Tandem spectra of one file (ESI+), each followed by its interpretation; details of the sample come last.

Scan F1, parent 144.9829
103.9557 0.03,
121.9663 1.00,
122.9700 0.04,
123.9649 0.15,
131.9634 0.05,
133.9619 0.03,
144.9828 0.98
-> Likely inorganic or metal-containing ion. Confidence 0.80. Elutes at 14.4 min.

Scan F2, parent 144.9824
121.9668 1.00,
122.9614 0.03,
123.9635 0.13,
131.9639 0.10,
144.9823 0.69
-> Likely inorganic or metal-containing ion. Confidence 0.80. Elutes at 14.4 min.

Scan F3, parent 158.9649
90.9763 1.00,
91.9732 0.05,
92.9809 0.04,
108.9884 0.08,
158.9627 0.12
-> Likely inorganic or metal-containing ion. Confidence 0.80. Elutes at 14.4 min.

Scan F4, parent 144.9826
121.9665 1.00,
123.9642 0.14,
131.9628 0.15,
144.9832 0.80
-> Likely inorganic or metal-containing ion. Confidence 0.80. Elutes at 14.4 min.

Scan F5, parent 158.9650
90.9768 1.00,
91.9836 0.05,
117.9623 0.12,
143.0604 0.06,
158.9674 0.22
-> Probably not a sample metabolite as such: salt cluster ion, C2H2O4Na3+. A better scan would help confirm this. Confidence 0.95. Elutes at 14.4 min.

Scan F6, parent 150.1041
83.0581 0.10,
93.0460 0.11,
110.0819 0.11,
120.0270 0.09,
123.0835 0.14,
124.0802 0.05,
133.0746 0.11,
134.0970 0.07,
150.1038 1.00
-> Ion formula probably C8H12N3+. A better scan would help confirm this. Elutes at 14.4 min.

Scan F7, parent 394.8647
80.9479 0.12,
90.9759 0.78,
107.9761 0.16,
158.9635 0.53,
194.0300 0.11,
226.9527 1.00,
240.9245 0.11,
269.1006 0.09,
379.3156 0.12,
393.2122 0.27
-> Likely inorganic or metal-containing ion. Confidence 0.80. Elutes at 14.5 min.

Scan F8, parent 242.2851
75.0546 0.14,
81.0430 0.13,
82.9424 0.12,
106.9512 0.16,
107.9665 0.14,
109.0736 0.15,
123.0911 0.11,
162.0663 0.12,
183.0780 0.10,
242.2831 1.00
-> Composition C16H36N+; not identified further. A better scan would help confirm this. Elutes at 14.5 min.

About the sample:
Species: Citrus sinensis
Instrument: maXis 4G
Study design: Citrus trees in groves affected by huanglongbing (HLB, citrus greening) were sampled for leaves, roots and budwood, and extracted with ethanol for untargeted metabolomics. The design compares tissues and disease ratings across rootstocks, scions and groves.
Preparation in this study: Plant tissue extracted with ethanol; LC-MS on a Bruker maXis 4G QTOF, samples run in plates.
Sample: genotype: rootstock: Swingle; strain: Hamlin; material: Leaf; hlb disease rating: 3
Study: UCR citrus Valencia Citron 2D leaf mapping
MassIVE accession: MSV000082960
